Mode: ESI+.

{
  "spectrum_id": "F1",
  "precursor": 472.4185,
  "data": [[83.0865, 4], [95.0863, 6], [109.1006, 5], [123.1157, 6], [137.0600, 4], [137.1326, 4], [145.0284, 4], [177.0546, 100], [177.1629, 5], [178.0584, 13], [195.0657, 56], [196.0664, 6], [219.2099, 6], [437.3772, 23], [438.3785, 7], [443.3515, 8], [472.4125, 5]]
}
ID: Composition C31H54NO2+; not identified further. This scan alone may not settle the call. Some main peaks are unassigned, so the spectrum may be mixed. Retention time: 902 s.

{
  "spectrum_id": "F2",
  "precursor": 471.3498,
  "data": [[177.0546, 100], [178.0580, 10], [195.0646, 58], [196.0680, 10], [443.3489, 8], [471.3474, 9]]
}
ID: Best ion formula, uncertain: C30H47O4+. Retention time: 904 s.
Peak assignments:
  177.0546 = C10H9O3+
  195.0646 = C10H11O4+
  471.3474 = C30H47O4+ (precursor)

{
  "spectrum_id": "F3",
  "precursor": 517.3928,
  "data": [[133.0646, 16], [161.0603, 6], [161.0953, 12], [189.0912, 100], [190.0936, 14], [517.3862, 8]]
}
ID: Best ion formula, uncertain: C32H53O5+. This ion alone may not settle the call. Retention time: 905 s.
Peak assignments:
  133.0646 = C9H9O+
  161.0603 = C10H9O2+
  189.0912 = C12H13O2+
  517.3862 = C32H53O5+ (precursor)

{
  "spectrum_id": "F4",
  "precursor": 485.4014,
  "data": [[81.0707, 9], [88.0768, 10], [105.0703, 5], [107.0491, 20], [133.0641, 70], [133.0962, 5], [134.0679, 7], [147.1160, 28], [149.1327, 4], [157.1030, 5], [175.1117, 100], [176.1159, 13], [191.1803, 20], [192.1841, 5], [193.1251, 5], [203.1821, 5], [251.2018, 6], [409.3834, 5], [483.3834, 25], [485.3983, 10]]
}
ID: Best ion formula, uncertain: C32H53O3+. Retention time: 910 s.
Peak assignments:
  81.0707 = C6H9+
  105.0703 = C8H9+
  107.0491 = C7H7O+
  133.0641 = C9H9O+
  175.1117 = C12H15O+
  191.1803 = C14H23+
  251.2018 = C16H27O2+
  409.3834 = C30H49+ (C2H4O3 lost)
  485.3983 = C32H53O3+ (precursor)

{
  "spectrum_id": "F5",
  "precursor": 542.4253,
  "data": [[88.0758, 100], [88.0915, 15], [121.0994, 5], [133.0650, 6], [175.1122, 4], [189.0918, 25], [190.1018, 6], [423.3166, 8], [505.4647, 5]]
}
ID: Best ion formula, uncertain: C34H56NO4+. Retention time: 917 s.
Peak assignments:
  88.0758 = C4H10NO+
  133.0650 = C9H9O+
  175.1122 = C12H15O+
  189.0918 = C12H13O2+

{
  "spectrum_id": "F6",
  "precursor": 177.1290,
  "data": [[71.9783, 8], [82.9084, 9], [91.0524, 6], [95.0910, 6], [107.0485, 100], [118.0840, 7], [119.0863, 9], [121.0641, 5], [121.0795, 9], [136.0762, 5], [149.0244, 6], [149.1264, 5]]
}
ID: C12H17O+; most likely C12H16O as [M+H]+. No structure assigned. This scan alone may not settle the call. Retention time: 923 s.
Peak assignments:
  107.0485 = C7H7O+ (C5H10 lost)
  119.0863 = C9H11+ (C3H6O lost)
  121.0641 = C8H9O+ (C4H8 lost)

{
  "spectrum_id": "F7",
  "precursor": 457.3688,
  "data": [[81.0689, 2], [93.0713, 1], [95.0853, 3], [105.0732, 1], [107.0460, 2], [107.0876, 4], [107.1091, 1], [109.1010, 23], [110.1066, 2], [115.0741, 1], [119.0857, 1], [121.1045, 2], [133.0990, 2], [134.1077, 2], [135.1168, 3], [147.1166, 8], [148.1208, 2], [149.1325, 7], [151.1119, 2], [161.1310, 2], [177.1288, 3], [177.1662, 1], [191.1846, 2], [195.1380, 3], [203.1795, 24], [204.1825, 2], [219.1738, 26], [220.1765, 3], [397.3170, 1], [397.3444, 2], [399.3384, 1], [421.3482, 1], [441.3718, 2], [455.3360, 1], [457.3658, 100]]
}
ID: Best ion formula, uncertain: C28H50NaO3+. Retention time: 927 s.
Peak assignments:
  95.0853 = C7H11+
  107.0460 = C5H8NaO+
  109.1010 = C8H13+
  119.0857 = C9H11+
  135.1168 = C10H15+
  151.1119 = C10H15O+
  195.1380 = C12H19O2+
  203.1795 = C15H23+
  219.1738 = C15H23O+
  397.3444 = C26H46NaO+ (C2H4O2 lost)
  457.3658 = C28H50NaO3+ (precursor)

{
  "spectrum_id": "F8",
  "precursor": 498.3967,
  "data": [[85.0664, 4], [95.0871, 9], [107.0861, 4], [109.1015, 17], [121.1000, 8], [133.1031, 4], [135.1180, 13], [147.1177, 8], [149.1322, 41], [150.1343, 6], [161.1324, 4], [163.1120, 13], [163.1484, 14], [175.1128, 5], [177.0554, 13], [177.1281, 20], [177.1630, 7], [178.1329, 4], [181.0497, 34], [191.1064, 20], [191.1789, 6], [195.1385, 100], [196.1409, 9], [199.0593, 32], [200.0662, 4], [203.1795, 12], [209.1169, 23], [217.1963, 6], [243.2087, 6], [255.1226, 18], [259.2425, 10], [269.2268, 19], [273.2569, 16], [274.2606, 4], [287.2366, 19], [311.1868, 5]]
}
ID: By mass alone: 163.1484 C12H19+, 163.1120 C11H15O+, 109.1015 C8H13+. Retention time: 930 s.

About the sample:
Species: Euphorbia hyssopifolia
Mass spectrometer: Maxis II q-TOF
Preparation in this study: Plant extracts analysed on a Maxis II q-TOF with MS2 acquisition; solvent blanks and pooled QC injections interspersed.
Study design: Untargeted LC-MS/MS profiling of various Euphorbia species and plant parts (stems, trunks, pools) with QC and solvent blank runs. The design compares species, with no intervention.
Material: stem
Title: Various plant parts
